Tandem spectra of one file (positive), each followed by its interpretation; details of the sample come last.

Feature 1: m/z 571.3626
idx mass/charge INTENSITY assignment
1 57.0703 54 C4H9+
2 71.0859 36 C5H11+
3 81.0699 48 C6H9+
4 95.0855 74 C7H11+
5 105.0698 23 C8H9+
6 107.0856 34 C8H11+
7 109.1012 49 C8H13+
8 119.0856 34 C9H11+
9 131.0855 21 C10H11+
10 133.1010 22
11 143.0854 25 C11H11+
12 145.1013 38
13 157.1013 29 C12H13+
14 159.0805 21 C11H11O+
15 159.1169 22
16 161.0959 25 C11H13O+
17 171.0804 30 C12H11O+
18 173.0956 40 C12H13O+
19 175.1120 29 C12H15O+
20 181.1008 25 C14H13+
21 185.0962 56 C13H13O+
22 187.1114 22 C13H15O+
23 195.1172 42 C15H15+
24 197.0961 26 C14H13O+
25 201.0914 21 C13H13O2+
26 203.1071 29 C13H15O2+
27 209.0962 32 C15H13O+
28 211.1116 22 C15H15O+
29 215.1066 28 C14H15O2+
30 223.1120 43 C16H15O+
31 241.1229 28 C16H17O2+
32 265.1586 46 C19H21O+
33 283.1690 41 C19H23O2+
34 293.1537 41 C20H21O2+
35 311.1638 100 C20H23O3+
36 329.1752 29 C20H25O4+
Result: Best ion formula, uncertain: C34H51O7+. Retention time: 7.5 min.

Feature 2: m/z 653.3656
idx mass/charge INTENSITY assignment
1 67.0546 9 C5H7+
2 79.0546 11 C6H7+
3 81.0700 18 C6H9+
4 91.0543 11 C7H7+
5 93.0699 13 C7H9+
6 95.0855 17 C7H11+
7 105.0698 12 C8H9+
8 107.0856 23 C8H11+
9 117.0696 15 C9H9+
10 119.0490 10 C8H7O+
11 119.0856 13 C9H11+
12 121.1011 14
13 131.0857 13 C10H11+
14 141.0696 9 C11H9+
15 143.0857 19 C11H11+
16 145.1012 14
17 155.0853 22 C12H11+
18 157.1013 30 C12H13+
19 159.1166 14
20 169.1010 31 C13H13+
21 171.0799 10 C12H11O+
22 181.1013 11 C14H13+
23 183.1166 11 C14H15+
24 185.0960 21 C13H13O+
25 187.1118 11 C13H15O+
26 193.1011 18 C15H13+
27 195.1169 13 C15H15+
28 197.0960 19 C14H13O+
29 207.1167 23 C16H15+
30 225.1272 10 C16H17O+
31 335.1606 13
32 353.1735 11
33 395.1826 27 C22H28NaO5+
34 533.3234 100 C32H46NaO5+ (C4H8O4 lost)
35 551.3345 12 C32H48NaO6+ (C4H6O3 lost)
36 593.3449 21 C34H50NaO7+ (C2H4O2 lost)
Result: Best ion formula, uncertain: C36H54NaO9+. Class: Prenol lipids. Retention time: 7.5 min.
Chance of each structure for C36H54O9 [M+Na]+: Ganoderic acid Mb, CC(=O)OC(CC=C(C)C(=O)O)C(C)C1CC(OC(C)=O)C2(C)C3=C(CCC12C)C1(C)CCC(OC(C)=O)C(C)(C)C1CC3O, p=10%; CC(=O)OC1CC2C(C)(CCC(OC(C)=O)C2(C)C)C2=C1C1(C)C(O)CC(C(C)C(CC=C(C)C(=O)O)OC(C)=O)C1(C)CC2, p=6%; something else, p=84%

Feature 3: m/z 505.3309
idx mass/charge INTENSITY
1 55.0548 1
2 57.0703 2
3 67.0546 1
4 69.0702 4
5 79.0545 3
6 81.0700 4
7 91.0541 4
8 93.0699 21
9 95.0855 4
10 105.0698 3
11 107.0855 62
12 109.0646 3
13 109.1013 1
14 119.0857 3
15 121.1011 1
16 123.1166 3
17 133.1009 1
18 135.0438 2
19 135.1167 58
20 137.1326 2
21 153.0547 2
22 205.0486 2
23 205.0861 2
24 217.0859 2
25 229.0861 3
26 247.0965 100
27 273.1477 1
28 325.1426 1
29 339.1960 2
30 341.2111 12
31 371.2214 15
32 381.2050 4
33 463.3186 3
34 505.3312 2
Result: Ranked ion formulas (unconfirmed): C33H45O4+ (95% of fragment height). Under C33H45O4+: fragments: 371.2214 C23H31O4+, 341.2111 C22H29O3+, 247.0965 C14H15O4+, 107.0855 C8H11+, 95.0855 C7H11+, 93.0699 C7H9+, 91.0541 C7H7+, 81.0700 C6H9+. Retention time: 7.9 min.

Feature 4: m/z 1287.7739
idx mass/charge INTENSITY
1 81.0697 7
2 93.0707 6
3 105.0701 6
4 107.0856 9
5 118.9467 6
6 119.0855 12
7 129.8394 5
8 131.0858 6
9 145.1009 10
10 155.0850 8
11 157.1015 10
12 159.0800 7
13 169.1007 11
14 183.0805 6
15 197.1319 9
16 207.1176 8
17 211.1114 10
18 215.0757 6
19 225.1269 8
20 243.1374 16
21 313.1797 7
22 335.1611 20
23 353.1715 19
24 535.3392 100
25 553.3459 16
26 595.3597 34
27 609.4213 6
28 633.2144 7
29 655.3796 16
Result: Composition C72H112NaO18+; not identified further. This ion alone may not settle the call. Much of the strong signal is not assigned to this ion. Retention time: 7.7 min.

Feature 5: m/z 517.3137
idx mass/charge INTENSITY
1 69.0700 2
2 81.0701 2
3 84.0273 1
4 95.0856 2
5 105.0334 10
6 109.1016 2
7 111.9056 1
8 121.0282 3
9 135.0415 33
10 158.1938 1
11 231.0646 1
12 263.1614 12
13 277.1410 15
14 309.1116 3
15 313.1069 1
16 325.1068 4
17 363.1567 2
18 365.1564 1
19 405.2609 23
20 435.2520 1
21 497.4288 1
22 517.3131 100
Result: Fragments with one fitting formula: 109.1016 C8H13+, 95.0856 C7H11+, 69.0700 C5H9+. Ranked ion formulas (unconfirmed): C28H46NaO7+ (77% of fragment height). Retention time: 7.9 min.

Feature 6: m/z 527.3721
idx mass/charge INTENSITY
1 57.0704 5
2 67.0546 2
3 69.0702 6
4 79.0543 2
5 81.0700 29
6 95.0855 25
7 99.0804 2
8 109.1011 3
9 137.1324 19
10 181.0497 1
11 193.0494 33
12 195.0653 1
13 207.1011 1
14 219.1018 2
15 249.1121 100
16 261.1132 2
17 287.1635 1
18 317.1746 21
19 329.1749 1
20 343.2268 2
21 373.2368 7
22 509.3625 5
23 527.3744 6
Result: Ranked ion formulas (unconfirmed): C33H51O5+ (98% of fragment height); C31H52NaO5+ (94% of fragment height). Under C33H51O5+: main product ions: 509.3625 C33H49O4+, 373.2368 C23H33O4+, 317.1746 C19H25O4+, 249.1121 C14H17O4+, 193.0494 C10H9O4+, 137.1324 C10H17+, 95.0855 C7H11+, 81.0700 C6H9+, 69.0702 C5H9+, 57.0704 C4H9+. Retention time: 7.7 min.

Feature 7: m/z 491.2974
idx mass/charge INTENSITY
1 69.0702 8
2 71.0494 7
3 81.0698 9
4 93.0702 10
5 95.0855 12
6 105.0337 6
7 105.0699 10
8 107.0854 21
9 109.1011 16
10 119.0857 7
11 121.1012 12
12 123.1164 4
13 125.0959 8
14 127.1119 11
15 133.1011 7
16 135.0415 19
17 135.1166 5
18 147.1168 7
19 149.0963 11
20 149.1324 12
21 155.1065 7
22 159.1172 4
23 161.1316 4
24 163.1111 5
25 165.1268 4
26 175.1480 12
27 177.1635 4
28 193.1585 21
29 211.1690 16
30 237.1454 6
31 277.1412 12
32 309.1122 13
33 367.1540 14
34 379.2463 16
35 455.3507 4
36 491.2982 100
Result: Fragments with one fitting formula: 155.1065 C9H15O2+, 149.1324 C11H17+, 149.0963 C10H13O+, 147.1168 C11H15+, 127.1119 C8H15O+, 125.0959 C8H13O+, 123.1164 C9H15+, 119.0857 C9H11+, 109.1011 C8H13+, 107.0854 C8H11+, 105.0699 C8H9+, 95.0855 C7H11+, 93.0702 C7H9+, 81.0698 C6H9+, 71.0494 C4H7O+, 69.0702 C5H9+. Ranked ion formulas (unconfirmed): C26H44NaO7+ (90% of fragment height). Retention time: 7.6 min.

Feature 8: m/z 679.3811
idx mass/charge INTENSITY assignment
1 67.0546 15 C5H7+
2 81.0702 26 C6H9+
3 91.0544 13 C7H7+
4 93.0701 11 C7H9+
5 95.0856 29 C7H11+
6 105.0699 12 C8H9+
7 107.0856 20 C8H11+
8 117.0697 19 C9H9+
9 119.0854 13 C9H11+
10 123.1167 12 C9H15+
11 129.0696 12 C10H9+
12 131.0851 12 C10H11+
13 133.1013 14
14 143.0852 13 C11H11+
15 147.1168 12 C11H15+
16 155.0857 24 C12H11+
17 157.1015 24 C12H13+
18 159.1168 19
19 169.1007 26 C13H13+
20 171.0805 15 C12H11O+
21 181.1012 17 C14H13+
22 183.0801 13 C13H11O+
23 183.1166 18 C14H15+
24 185.0968 23 C13H13O+
25 187.1112 12 C13H15O+
26 193.1013 17 C15H13+
27 195.1165 18 C15H15+
28 197.0960 17 C14H13O+
29 207.1166 26 C16H15+
30 225.1270 14 C16H17O+
31 267.1741 12 C19H23O+
32 335.1610 19 C20H24NaO3+
33 395.1823 34 C22H28NaO5+
34 559.3403 100
35 577.3508 11
36 619.3609 20 C36H52NaO7+ (C2H4O2 lost)
Result: Best ion formula, uncertain: C38H56NaO9+. Retention time: 7.7 min.
Chance of each structure for C38H56O9 [M+Na]+: CC(=O)OCC12CCC3(C)C4C(=CCC3(C)C1C(OC(C)=O)CC2C(C)C)C1(C)CC(OC(C)=O)C(=O)C(C)(C)C1CC4OC(C)=O, p=15%; CCOC1CC2C(C)(C=CC(OC(C)=O)C2(C)C)C2=C1C1(C)C(OC(C)=O)CC(C(C)C(CC=C(C)C(=O)O)OC(C)=O)C1(C)CC2 (in silico), p=3%; CC(=O)OCC12CCC3(C)C4C(=CCC3(C)C1C(OC(C)=O)CC2C(C)C)C1(CO)C=CC(OC(C)=O)C(C)(C)C1CC4OC(C)=O (in silico), p=3%; something else, p=79%

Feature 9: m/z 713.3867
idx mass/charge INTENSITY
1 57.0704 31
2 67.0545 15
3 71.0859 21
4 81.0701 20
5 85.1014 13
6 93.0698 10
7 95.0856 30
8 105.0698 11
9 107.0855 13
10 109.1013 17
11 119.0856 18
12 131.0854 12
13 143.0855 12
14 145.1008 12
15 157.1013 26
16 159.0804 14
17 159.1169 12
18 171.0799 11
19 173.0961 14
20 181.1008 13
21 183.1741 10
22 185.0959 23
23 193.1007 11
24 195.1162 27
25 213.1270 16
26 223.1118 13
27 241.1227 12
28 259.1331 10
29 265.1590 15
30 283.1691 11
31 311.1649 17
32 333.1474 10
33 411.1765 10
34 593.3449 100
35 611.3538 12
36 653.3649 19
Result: Neutral losses: C2H4O2 to 653.3649. Fragments with one fitting formula: 157.1013 C12H13+, 143.0855 C11H11+, 131.0854 C10H11+, 119.0856 C9H11+, 109.1013 C8H13+, 107.0855 C8H11+, 105.0698 C8H9+, 95.0856 C7H11+, 93.0698 C7H9+, 85.1014 C6H13+, 81.0701 C6H9+, 71.0859 C5H11+, 67.0545 C5H7+. Retention time: 7.5 min.

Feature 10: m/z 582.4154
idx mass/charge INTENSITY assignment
1 57.0704 3 C4H9+
2 61.0768 1
3 71.0857 3 C5H11+
4 81.0700 1
5 85.1013 1
6 95.0854 3 C7H11+
7 174.0911 1
8 196.1114 2 C14H14N+
9 208.1126 1
10 226.1227 2 C15H16NO+
11 238.0858 2
12 242.1154 2
13 271.1188 1
14 280.1693 4 C19H22NO+
15 296.1641 4 C19H22NO2+
16 298.1804 28 C19H24NO2+
17 308.1644 6 C20H22NO2+
18 326.1750 48 C20H24NO3+
19 344.1859 19 C20H26NO4+
20 349.0636 2
21 349.1046 31
22 417.1671 2
23 457.1997 5
24 471.2139 2
25 472.2216 18
26 473.2300 8
27 541.2924 21
28 582.4155 100 C36H56NO5+ (precursor)
Result: Best ion formula, uncertain: C36H56NO5+. Retention time: 7.5 min.

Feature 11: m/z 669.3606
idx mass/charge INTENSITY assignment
1 67.0545 10 C5H7+
2 71.0859 10 C5H11+
3 79.0545 19 C6H7+
4 81.0700 14 C6H9+
5 93.0700 12 C7H9+
6 95.0855 19 C7H11+
7 105.0697 11 C8H9+
8 107.0855 10 C8H11+
9 117.0701 13 C9H9+
10 131.0855 14 C10H11+
11 133.1010 10
12 141.0701 10 C11H9+
13 143.0857 17 C11H11+
14 145.1010 10
15 155.0852 19 C12H11+
16 157.1012 24 C12H13+
17 159.1167 17
18 169.1012 21 C13H13+
19 171.0806 12 C12H11O+
20 179.0854 15 C14H11+
21 181.1007 9 C14H13+
22 183.0802 12 C13H11O+
23 183.1162 10 C14H15+
24 185.0964 18 C13H13O+
25 187.1115 12 C13H15O+
26 193.1010 17 C15H13+
27 195.1173 13 C15H15+
28 197.0956 21 C14H13O+
29 207.1168 28 C16H15+
30 249.1635 10 C19H21+
31 295.1696 13 C20H23O2+
32 377.1725 27 C22H26NaO4+
33 437.1938 29 C24H30NaO6+
34 549.3174 100 C32H46NaO6+ (C4H8O4 lost)
35 567.3268 17
36 609.3417 39
Result: Best ion formula, uncertain: C36H54NaO10+. Retention time: 7.9 min.

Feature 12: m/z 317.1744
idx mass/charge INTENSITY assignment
1 55.0547 3
2 57.0705 3
3 67.0546 3
4 69.0701 7 C5H9+
5 81.0700 6 C6H9+
6 83.0856 3
7 85.0648 5 C5H9O+
8 93.0699 4
9 95.0855 18 C7H11+
10 105.0700 3
11 107.0855 8 C8H11+
12 109.1012 8 C8H13+
13 119.0854 5 C9H11+ (C10H14O4 lost)
14 121.1011 8
15 131.0862 2
16 133.1010 4
17 135.1169 6
18 146.8897 2
19 147.1164 4 C11H15+ (C8H10O4 lost)
20 149.1324 4 C11H17+ (C8H8O4 lost)
21 159.1165 2
22 163.0743 2
23 163.1476 3
24 175.0385 9 C10H7O3+ (C9H18O lost)
25 175.1479 3
26 183.1153 2
27 191.1063 3
28 193.0494 100 C10H9O4+ (C9H16 lost)
29 203.1801 3
30 217.1955 4
31 317.1743 47 C19H25O4+ (precursor)
Result: Composition C19H25O4+; not identified further. This scan alone may not settle the call. Retention time: 8.0 min.

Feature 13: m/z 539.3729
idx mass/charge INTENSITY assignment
1 57.0704 40 C4H9+
2 67.0546 30 C5H7+
3 69.0702 31 C5H9+
4 71.0858 33 C5H11+
5 81.0701 100 C6H9+
6 93.0697 28 C7H9+
7 95.0855 99 C7H11+
8 107.0493 34 C7H7O+
9 107.0854 42 C8H11+
10 109.0646 31 C7H9O+
11 109.1011 44 C8H13+
12 119.0855 41 C9H11+
13 131.0854 30 C10H11+
14 133.1009 27
15 143.0857 38 C11H11+
16 145.1013 44
17 147.1165 28 C11H15+
18 157.1013 63 C12H13+
19 159.0809 33 C11H11O+
20 159.1171 42
21 169.1016 31 C13H13+
22 171.0803 37 C12H11O+
23 173.0962 52 C12H13O+
24 183.1169 30 C14H15+
25 185.0960 89 C13H13O+
26 185.1310 29
27 187.1114 38 C13H15O+
28 195.1168 42 C15H15+
29 197.0959 35 C14H13O+
30 211.1118 35 C15H15O+
31 223.1125 31 C16H15O+
32 265.1586 32 C19H21O+
33 267.1745 31 C19H23O+
34 311.1641 50 C20H23O3+
35 331.0937 33
36 539.3707 40 C34H51O5+ (precursor)
Result: Best ion formula, uncertain: C34H51O5+. Retention time: 7.9 min.
Chance of each structure: CCCCCCCCCCCCCC(=O)OC12CC(C)C34OC35C=C(C)C(=O)C5(O)CC(CO)=CC4C1C2(C)C as [M+H-H2O]+, p=4%; CCCCCCCCCCCCCC(=O)OC12CC(C)C3(O)C(C=C(CO)CC4(O)C(=O)C(C)=CC43O)C1C2(C)C as [M+H-2H2O]+, p=4%; C=C(C)C12CC(C)C34OC(CCCCCCCCCCCCC)(OC1C3C=C(CO)CC1(O)C(=O)C(C)=CC14)O2 as [M+H-H2O]+, p=3%; something else, p=89%

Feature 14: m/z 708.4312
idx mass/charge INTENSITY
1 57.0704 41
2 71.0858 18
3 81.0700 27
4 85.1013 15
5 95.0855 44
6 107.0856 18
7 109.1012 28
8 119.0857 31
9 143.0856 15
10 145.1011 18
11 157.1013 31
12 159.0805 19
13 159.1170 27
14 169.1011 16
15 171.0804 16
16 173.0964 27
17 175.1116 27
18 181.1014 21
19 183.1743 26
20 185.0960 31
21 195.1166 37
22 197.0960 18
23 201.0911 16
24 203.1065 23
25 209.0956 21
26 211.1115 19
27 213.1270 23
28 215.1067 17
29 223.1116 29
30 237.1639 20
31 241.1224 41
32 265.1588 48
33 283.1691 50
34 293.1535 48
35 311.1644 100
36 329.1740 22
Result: Ranked ion formulas (unconfirmed): C38H62NO11+ (100% of fragment height). Under C38H62NO11+: fragment formulas: 329.1740 C20H25O4+, 311.1644 C20H23O3+, 293.1535 C20H21O2+, 283.1691 C19H23O2+, 265.1588 C19H21O+, 241.1224 C16H17O2+, 237.1639 C18H21+, 223.1116 C16H15O+, 215.1067 C14H15O2+, 213.1270 C15H17O+, 211.1115 C15H15O+, 209.0956 C15H13O+, 203.1065 C13H15O2+, 201.0911 C13H13O2+, 197.0960 C14H13O+, 195.1166 C15H15+, 185.0960 C13H13O+, 183.1743 C12H23O+, 181.1014 C14H13+, 175.1116 C12H15O+, 173.0964 C12H13O+, 171.0804 C12H11O+, 169.1011 C13H13+, 159.0805 C11H11O+, 157.1013 C12H13+, 143.0856 C11H11+, 119.0857 C9H11+, 109.1012 C8H13+, 107.0856 C8H11+, 95.0855 C7H11+, 85.1013 C6H13+, 81.0700 C6H9+, 71.0858 C5H11+, 57.0704 C4H9+. Retention time: 7.5 min.

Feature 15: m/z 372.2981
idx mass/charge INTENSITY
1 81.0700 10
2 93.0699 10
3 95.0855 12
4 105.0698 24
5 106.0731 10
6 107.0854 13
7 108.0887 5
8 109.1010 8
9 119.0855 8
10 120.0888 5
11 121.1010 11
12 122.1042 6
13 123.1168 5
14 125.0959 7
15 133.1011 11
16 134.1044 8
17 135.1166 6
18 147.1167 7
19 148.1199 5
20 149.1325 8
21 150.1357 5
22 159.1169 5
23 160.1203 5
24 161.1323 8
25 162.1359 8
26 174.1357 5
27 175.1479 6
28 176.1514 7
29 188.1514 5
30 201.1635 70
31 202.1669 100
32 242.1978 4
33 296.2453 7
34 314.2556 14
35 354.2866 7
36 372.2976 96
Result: Composition C25H39O2+; not identified further. The selected precursor is its M+1 isotope peak. Retention time: 7.7 min.

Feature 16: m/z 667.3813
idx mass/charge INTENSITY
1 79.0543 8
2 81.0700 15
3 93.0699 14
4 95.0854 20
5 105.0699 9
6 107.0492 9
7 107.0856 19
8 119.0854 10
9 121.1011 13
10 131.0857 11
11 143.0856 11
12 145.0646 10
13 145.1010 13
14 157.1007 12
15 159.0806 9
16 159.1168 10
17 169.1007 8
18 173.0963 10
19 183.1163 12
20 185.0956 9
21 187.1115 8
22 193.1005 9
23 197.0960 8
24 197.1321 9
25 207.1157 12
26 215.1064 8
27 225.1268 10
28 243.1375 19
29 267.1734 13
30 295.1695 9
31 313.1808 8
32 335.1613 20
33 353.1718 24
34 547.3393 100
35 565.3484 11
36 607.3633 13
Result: Fragments with one fitting formula: 169.1007 C13H13+, 157.1007 C12H13+, 143.0856 C11H11+, 131.0857 C10H11+, 119.0854 C9H11+, 107.0856 C8H11+, 107.0492 C7H7O+, 105.0699 C8H9+, 95.0854 C7H11+, 93.0699 C7H9+, 81.0700 C6H9+, 79.0543 C6H7+. Ranked ion formulas (unconfirmed): C37H56NaO9+ (91% of fragment height). Retention time: 7.6 min.

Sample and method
Source given for the study: environmental samples
Instrument: Q Exactive
Method: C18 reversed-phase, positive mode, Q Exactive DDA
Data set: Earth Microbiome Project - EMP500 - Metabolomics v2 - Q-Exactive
